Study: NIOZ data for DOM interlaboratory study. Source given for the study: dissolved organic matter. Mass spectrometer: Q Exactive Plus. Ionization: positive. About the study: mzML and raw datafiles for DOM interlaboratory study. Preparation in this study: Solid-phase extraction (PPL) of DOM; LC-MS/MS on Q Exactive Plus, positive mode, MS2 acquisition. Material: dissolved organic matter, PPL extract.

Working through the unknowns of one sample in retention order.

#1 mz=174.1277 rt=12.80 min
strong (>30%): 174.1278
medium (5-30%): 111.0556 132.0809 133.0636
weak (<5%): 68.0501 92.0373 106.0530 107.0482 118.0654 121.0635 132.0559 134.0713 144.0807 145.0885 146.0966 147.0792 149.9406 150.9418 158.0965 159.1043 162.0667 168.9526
Ion C12H16N+, likely [M+H]+ of C12H15N; structure open.

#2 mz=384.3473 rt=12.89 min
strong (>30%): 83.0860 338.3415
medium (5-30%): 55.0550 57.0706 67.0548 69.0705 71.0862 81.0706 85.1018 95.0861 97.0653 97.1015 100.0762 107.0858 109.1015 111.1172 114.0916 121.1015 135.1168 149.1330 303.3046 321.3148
The ion is C23H46NO3+.
Peak formulas, by exact mass: 55.0550: C4H7+ | 57.0706: C4H9+ | 67.0548: C5H7+ | 69.0705: C5H9+ | 71.0862: C5H11+ | 81.0706: C6H9+ | 83.0860: C6H11+ | 85.1018: C6H13+ | 95.0861: C7H11+ | 97.0653: C6H9O+ | 97.1015: C7H13+ | 100.0762: C5H10NO+ | 107.0858: C8H11+ | 109.1015: C8H13+ | 111.1172: C8H15+ | 114.0916: C6H12NO+ | 121.1015: C9H13+ | 135.1168: C10H15+ | 149.1330: C11H17+ | 303.3046: C22H39+

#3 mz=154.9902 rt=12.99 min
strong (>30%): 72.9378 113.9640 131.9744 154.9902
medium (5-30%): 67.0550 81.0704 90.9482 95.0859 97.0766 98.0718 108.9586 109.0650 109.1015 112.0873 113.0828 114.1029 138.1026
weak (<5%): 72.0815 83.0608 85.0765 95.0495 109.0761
Likely iron adduct ion: FeC4H7N2O+.
